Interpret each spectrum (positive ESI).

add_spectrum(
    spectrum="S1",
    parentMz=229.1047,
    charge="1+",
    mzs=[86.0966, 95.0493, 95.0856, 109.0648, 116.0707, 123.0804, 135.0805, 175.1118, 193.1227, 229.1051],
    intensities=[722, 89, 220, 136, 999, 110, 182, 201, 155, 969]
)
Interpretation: Fragments with one fitting formula: 86.0966 C5H12N+. tR 149 s.

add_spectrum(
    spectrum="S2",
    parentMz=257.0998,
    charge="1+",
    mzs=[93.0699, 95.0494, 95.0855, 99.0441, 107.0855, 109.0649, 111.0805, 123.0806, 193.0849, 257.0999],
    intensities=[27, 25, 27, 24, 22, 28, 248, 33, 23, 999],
    label=["C7H9+", "C6H7O+", "C7H11+", "C5H7O2+", "C8H11+", "C7H9O+", "C7H11O+", "", "", "precursor"]
)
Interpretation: Tentative composition C10H18NaO6+. This ion alone may not settle the call. tR 158 s.

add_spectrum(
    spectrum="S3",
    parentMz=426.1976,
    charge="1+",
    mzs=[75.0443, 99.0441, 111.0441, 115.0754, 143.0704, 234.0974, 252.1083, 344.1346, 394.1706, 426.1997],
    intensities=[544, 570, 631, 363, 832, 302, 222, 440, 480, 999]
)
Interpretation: Tentative formulas, best first: C17H32NO11+ (score 0.84, explains 89%). If C17H32NO11+: main product ions: 394.1706 C16H28NO10+, 344.1346 C15H22NO8+, 252.1083 C9H18NO7+, 234.0974 C9H16NO6+, 143.0704 C7H11O3+, 115.0754 C6H11O2+, 111.0441 C6H7O2+, 99.0441 C5H7O2+, 75.0443 C3H7O2+. Mass differences fit CH4O to 394.1706. tR 144 s.

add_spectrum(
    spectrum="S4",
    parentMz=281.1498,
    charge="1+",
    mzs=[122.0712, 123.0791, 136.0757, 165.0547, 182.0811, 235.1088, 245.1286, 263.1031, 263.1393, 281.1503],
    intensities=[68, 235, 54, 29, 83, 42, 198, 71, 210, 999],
    label=["", "", "C8H10NO+", "C9H9O3+", "C9H12NO3+ (loss of C5H9NO)", "", "C14H17N2O2+ (loss of 2 H2O)", "", "C14H19N2O3+ (loss of H2O)", "precursor"]
)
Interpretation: Ion formula C14H21N2O4+; adduct and structure open. tR 125 s.

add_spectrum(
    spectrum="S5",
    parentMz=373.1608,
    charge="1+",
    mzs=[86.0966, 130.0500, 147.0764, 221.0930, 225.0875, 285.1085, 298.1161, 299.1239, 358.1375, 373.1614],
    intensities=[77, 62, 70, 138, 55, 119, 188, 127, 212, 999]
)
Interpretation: Fragments with one fitting formula: 147.0764 C5H11N2O3+, 130.0500 C5H8NO3+, 86.0966 C5H12N+. tR 165 s.

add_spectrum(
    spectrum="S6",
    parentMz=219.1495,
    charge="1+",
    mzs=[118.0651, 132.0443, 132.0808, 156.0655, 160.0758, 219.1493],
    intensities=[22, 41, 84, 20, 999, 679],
    label=["", "C8H6NO+ (loss of C5H13N)", "C9H10N+ (loss of C4H9NO)", "", "C10H10NO+ (loss of C3H9N)", "precursor"]
)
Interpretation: C13H19N2O+; most likely C13H18N2O as [M+H]+. No structure assigned. Class: Indoles and derivatives. tR 130 s.
Candidates, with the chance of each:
  Cinobufotenine, C[N+](C)(C)CCc1c[nH]c2ccc(O)cc12 as [M]+, p=18%
  N-despropyl ropinirole, CCCNCCc1cccc2c1CC(=O)N2 as [M+H]+, p=3%
  other, p=79%

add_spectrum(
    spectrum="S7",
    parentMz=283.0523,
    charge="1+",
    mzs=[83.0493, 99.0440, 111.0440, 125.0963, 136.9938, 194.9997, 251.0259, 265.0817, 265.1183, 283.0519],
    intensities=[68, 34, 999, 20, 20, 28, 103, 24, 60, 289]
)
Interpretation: Tentative formulas, best first: C17H12ClO2+ (score 0.89, explains 64%). If C17H12ClO2+: main product ions: 251.0259 C16H8ClO+, 111.0440 C6H7O2+, 83.0493 C5H7O+. Mass differences fit CH4O to 251.0259. tR 68 s.

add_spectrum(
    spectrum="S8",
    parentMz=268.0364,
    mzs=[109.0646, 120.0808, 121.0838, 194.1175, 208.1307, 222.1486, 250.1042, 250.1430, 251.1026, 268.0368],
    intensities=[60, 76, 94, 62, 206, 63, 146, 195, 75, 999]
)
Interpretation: Tentative composition C8H11N3NaO4S+. This ion alone may not settle the call. tR 81 s.

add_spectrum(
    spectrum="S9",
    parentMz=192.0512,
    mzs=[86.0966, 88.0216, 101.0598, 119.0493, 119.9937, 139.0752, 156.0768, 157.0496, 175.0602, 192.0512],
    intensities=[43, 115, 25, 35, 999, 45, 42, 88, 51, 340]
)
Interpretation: Tentative formulas, best first: C7H14NOS2+ (score 0.31, explains 43%). tR 72 s.

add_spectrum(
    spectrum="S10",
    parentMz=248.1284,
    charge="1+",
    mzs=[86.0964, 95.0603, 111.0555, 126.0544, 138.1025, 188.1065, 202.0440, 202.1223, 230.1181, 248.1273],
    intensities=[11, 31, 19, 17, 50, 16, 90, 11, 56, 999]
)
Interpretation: Tentative composition C14H18NO3+. tR 76 s.

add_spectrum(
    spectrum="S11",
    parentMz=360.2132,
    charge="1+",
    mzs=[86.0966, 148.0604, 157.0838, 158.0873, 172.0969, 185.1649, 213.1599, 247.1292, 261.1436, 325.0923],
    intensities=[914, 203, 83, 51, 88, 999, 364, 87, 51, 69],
    label=["C5H12N+", "C5H10NO4+", "", "", "C8H14NO3+", "C10H21N2O+", "C11H21N2O2+", "C10H19N2O5+", "C11H21N2O5+ (loss of C5H9NO)", ""]
)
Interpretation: Tentatively Ile-Val-Glu, CCC(C)C(N)C(=O)NC(C(=O)NC(CCC(=O)O)C(=O)O)C(C)C or a related isomer (C16H29N3O6, [M+H]+). tR 140 s.
Candidates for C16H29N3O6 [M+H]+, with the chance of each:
  Leu-Val-Glu, CC(C)CC(N)C(=O)NC(C(=O)NC(CCC(=O)O)C(=O)O)C(C)C, p=18%
  Ile-Val-Glu, CCC(C)C(N)C(=O)NC(C(=O)NC(CCC(=O)O)C(=O)O)C(C)C, p=9%
  Val-Leu-Glu, CC(C)CC(NC(=O)C(N)C(C)C)C(=O)NC(CCC(=O)O)C(=O)O, p=4%
  other, p=69%

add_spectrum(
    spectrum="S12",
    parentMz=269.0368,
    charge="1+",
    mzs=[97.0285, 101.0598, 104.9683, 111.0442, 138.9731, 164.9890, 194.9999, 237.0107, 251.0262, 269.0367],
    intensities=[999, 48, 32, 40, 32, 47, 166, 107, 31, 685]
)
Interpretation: Tentative formulas, best first: C16H10ClO2+ (score 0.24, explains 62%); C15H10O3P+ (score 0.12, explains 67%). Mass differences fit CH4O to 237.0107. tR 51 s.

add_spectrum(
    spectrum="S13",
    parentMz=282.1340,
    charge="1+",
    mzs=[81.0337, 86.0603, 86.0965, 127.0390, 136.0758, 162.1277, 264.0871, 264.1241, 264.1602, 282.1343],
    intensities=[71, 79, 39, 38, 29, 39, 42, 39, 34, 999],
    label=["C5H5O+", "C4H8NO+", "C5H12N+", "C6H7O3+", "C8H10NO+", "C11H16N+", "", "", "", "precursor"]
)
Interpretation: C14H20NO5+; most likely C14H19NO5 as [M+H]+. No structure assigned. tR 168 s.

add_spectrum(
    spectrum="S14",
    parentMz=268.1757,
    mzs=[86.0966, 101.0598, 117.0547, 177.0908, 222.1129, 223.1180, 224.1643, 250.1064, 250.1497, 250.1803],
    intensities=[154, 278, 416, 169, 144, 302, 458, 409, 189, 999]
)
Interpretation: Mass differences fit C2H7N to 223.1180. Fragments with one fitting formula: 86.0966 C5H12N+. tR 176 s.

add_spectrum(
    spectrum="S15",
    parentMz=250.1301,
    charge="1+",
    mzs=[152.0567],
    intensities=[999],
    label=["C5H6N5O+ (loss of C6H10O)"]
)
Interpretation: Tentative composition C11H16N5O2+. tR 150 s.
Candidates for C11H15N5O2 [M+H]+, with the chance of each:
  Nc1nc2c(ncn2C2CCC(CO)C2)c(=O)[nH]1, p=15%
  other, p=85%

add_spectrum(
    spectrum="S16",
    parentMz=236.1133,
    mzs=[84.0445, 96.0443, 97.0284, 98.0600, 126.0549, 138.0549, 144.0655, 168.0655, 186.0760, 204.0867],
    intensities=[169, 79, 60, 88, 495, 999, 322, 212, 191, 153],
    label=["C4H6NO+", "C5H6NO+", "C5H5O2+", "C5H8NO+", "C6H8NO2+", "C7H8NO2+ (loss of C2H10O4)", "C6H10NO3+ (loss of C3H8O3)", "C8H10NO3+ (loss of CH8O3)", "C8H12NO4+ (loss of CH6O2)", "C8H14NO5+ (loss of CH4O)"]
)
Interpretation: Likely Methyl 2-acetamido-2-deoxy-glucopyranoside, COC1OC(CO)C(O)C(O)C1NC(C)=O or a close isomer (C9H17NO6, [M+H]+). Class: Organooxygen compounds. tR 52 s.

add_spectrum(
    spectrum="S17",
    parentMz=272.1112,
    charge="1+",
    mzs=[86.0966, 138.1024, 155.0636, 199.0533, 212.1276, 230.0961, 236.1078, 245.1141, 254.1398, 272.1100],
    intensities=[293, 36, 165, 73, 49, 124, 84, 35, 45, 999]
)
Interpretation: Fragments with one fitting formula: 138.1024 C7H12N3+, 86.0966 C5H12N+. tR 71 s.

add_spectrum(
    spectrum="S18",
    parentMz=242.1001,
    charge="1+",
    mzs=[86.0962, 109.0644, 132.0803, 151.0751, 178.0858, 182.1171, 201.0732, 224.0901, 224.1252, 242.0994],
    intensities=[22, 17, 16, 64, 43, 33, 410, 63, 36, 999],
    label=["C5H12N+", "C7H9O+", "", "C9H11O2+ (loss of H6NNaO3)", "", "", "C7H14NaO5+ (loss of C2H3N)", "C9H15NNaO4+ (loss of H2O)", "", "precursor"]
)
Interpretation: Tentative composition C9H17NNaO5+. This ion alone may not settle the call. tR 60 s.

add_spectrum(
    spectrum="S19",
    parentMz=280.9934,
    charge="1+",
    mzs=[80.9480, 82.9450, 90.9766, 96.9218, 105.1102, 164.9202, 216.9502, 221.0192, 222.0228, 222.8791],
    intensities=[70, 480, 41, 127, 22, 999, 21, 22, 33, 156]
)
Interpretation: Reads as inorganic or metal-containing ion. tR 38 s.

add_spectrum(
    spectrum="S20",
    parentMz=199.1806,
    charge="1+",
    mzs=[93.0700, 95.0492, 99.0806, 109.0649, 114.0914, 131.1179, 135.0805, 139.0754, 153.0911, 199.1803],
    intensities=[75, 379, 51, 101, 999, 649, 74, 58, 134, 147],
    label=["C7H9+", "C6H7O+", "C6H11O+", "C7H9O+ (loss of C4H14N2)", "C6H12NO+ (loss of C5H11N)", "C6H15N2O+ (loss of C5H8)", "", "", "", "precursor"]
)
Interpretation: C11H23N2O+; most likely C11H22N2O as [M+H]+. No structure assigned. tR 150 s.
Candidates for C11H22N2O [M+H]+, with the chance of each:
  CC(=O)NCCCCNC1CCCC1, p=15%
  other, p=85%

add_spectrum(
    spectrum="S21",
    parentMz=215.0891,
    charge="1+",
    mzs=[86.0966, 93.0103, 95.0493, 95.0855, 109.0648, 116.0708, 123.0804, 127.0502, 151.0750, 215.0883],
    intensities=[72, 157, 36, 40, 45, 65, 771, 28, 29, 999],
    label=["", "", "C6H7O+", "C7H11+", "C7H9O+", "", "", "", "", "precursor"]
)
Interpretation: Tentative composition C8H16NaO5+. This spectrum alone may not be enough to confirm it. tR 96 s.

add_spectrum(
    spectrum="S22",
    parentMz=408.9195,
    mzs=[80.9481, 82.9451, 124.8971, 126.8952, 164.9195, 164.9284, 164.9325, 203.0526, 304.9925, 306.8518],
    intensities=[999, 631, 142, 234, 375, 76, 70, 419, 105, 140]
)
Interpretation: Reads as inorganic or metal-containing ion. tR 39 s.

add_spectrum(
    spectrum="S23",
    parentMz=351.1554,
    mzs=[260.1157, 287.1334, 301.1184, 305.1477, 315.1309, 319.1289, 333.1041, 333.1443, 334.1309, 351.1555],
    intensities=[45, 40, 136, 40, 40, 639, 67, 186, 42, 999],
    label=["", "", "C16H17N2O4+ (loss of CH6O2)", "", "", "C16H19N2O5+ (loss of CH4O)", "", "C17H21N2O5+ (loss of H2O)", "", "precursor"]
)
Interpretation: Tentative composition C17H23N2O6+. tR 184 s.

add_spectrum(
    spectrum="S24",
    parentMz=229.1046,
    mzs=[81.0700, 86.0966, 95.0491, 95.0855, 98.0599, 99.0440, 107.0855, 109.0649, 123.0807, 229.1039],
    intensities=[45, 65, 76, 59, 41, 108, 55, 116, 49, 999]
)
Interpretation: Fragments with one fitting formula: 98.0599 C5H8NO+, 86.0966 C5H12N+. tR 116 s.

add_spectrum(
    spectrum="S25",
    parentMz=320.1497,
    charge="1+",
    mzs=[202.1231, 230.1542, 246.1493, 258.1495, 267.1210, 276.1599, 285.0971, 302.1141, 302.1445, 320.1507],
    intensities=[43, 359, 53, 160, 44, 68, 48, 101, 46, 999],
    label=["C13H16NO+", "C15H20NO+ (loss of C2H2O4)", "C15H20NO2+ (loss of C2H2O3)", "C16H20NO2+ (loss of CH2O3)", "", "C16H22NO3+ (loss of CO2)", "", "C17H18O5+•", "", "precursor"]
)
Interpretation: Tentative composition C17H22NO5+. tR 177 s.

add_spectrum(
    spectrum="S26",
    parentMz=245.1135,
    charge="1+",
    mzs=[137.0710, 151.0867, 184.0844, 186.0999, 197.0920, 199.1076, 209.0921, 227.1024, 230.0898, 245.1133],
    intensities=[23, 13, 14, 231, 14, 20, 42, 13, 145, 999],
    label=["C7H9N2O+", "C8H11N2O+ (loss of C2H6O4)", "", "", "C9H13N2O3+ (loss of CH4O2)", "C9H15N2O3+ (loss of CH2O2)", "C10H13N2O3+ (loss of 2 H2O)", "C10H15N2O4+ (loss of H2O)", "C9H14N2O5+•", "precursor"]
)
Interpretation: Likely Palythine, COC1=C(NCC(=O)O)CC(O)(CO)CC1=N (C10H16N2O5, [M+H]+). Class: Carboxylic acids and derivatives. tR 47 s.
Candidates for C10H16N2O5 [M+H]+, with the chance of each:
  Palythine, COC1=C(NCC(=O)O)CC(O)(CO)CC1=N, p=79%
  other, p=21%

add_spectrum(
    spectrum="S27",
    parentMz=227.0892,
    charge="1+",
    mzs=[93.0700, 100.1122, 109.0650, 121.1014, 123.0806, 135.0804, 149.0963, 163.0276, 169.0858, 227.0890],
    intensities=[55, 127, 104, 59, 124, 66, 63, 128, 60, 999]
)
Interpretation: Unassigned. tR 139 s.

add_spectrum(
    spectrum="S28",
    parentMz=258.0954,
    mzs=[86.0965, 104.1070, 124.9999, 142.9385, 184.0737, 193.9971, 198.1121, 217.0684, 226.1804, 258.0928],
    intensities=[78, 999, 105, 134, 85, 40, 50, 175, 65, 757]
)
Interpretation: Tentative formulas, best first: C15H16NOS+ (score 0.09, explains 34%). Fragments with one fitting formula: 104.1070 C5H14NO+, 86.0965 C5H12N+. tR 43 s.

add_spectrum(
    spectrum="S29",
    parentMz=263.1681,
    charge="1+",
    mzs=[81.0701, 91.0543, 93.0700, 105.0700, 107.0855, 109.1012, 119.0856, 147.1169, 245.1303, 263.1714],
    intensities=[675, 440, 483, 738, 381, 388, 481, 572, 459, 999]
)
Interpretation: Tentative formulas, best first: C13H27O3S+ (score 0.53, explains 86%). The first would be C13H26O3S as [M+H]+. If C13H27O3S+: peaks explained: 147.1169 C11H15+, 119.0856 C9H11+, 109.1012 C8H13+, 107.0855 C8H11+, 105.0700 C8H9+, 93.0700 C7H9+, 91.0543 C7H7+, 81.0701 C6H9+. tR 146 s.

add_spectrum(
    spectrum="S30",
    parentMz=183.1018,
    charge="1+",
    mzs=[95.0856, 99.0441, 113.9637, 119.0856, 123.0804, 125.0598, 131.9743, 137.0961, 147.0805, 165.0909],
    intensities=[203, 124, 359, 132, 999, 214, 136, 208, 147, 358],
    label=["C7H11+ (loss of C3H4O3)", "C5H7O2+ (loss of C5H8O)", "", "C9H11+ (loss of CH2O2 + H2O)", "", "C7H9O2+ (loss of C3H6O)", "", "C9H13O+ (loss of CH2O2)", "C10H11O+ (loss of 2 H2O)", "C10H13O2+ (loss of H2O)"]
)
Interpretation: C10H15O3+; most likely C10H14O3 as [M+H]+. No structure assigned. tR 177 s.

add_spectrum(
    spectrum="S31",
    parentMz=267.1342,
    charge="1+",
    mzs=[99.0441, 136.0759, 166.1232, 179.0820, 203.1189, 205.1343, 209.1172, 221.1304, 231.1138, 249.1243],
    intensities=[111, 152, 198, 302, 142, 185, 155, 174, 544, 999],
    label=["C5H7O2+", "C8H10NO+", "C10H16NO+", "C9H11N2O2+ (loss of C4H8O2)", "C12H15N2O+ (loss of CH2O2 + H2O)", "C12H17N2O+ (loss of CH2O3)", "C12H17O3+ (loss of CH2N2O)", "", "C13H15N2O2+ (loss of 2 H2O)", "C13H17N2O3+ (loss of H2O)"]
)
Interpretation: C13H19N2O4+; most likely C13H18N2O4 as [M+H]+. No structure assigned. tR 155 s.

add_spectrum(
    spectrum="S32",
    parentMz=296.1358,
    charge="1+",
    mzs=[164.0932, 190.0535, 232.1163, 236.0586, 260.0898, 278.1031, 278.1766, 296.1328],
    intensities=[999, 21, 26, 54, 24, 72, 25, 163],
    label=["C7H10N5+", "", "", "", "", "", "", "precursor"]
)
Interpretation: Tentatively n6-ethyladenosine, CCNc1ncnc2c1ncn2C1OC(CO)C(O)C1O or a related isomer (C12H17N5O4, [M+H]+). Class: Purine nucleosides. tR 152 s.
Candidates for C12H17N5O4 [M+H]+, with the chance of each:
  N6,N6-Dimethyladenosine, CN(C)c1ncnc2c1ncn2C1OC(CO)C(O)C1O, p=11%
  n6-ethyladenosine, CCNc1ncnc2c1ncn2C1OC(CO)C(O)C1O, p=7%
  other, p=82%

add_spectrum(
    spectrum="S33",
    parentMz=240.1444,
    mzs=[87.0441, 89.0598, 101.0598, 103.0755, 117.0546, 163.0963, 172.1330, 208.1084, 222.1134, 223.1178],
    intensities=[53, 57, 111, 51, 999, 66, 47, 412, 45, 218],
    label=["C4H7O2+", "C4H9O2+", "C5H9O2+", "C5H11O2+", "C5H9O3+", "C7H15O4+ (loss of C2H7NO2)", "", "", "", "C9H19O6+ (loss of NH3)"]
)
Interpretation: Tentatively methyl 2-[2-[2-(2-hydroxyethoxy)ethoxy]ethoxy]acetate, COC(=O)COCCOCCOCCO or a related isomer (C9H18O6, [M+NH4]+). tR 176 s.
Candidates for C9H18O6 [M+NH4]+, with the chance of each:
  methyl 2-[2-[2-(2-hydroxyethoxy)ethoxy]ethoxy]acetate, COC(=O)COCCOCCOCCO, p=44%
  2-[2-(2-hydroxyethoxy)ethoxy]ethyl 2-methoxyacetate, COCC(=O)OCCOCCOCCO, p=4%
  other, p=52%

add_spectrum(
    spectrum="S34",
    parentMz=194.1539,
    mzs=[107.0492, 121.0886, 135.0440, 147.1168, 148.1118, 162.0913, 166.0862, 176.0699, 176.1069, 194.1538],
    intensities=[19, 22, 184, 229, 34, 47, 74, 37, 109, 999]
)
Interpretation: C12H20NO+; most likely C12H19NO as [M+H]+. No structure assigned. tR 127 s.

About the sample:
Source given for the study: environmental samples
Instrument: Q Exactive
Preparation in this study: DOM solid-phase extracted on PPL cartridges, eluted with methanol; LC-MS on Q Exactive.
Run details: setting: water depth 12 m; extract: PPL solid-phase extraction, methanol; material: seawater dissolved organic matter (PPL extract)
Dataset: DOM - Patagonia Fjord
MassIVE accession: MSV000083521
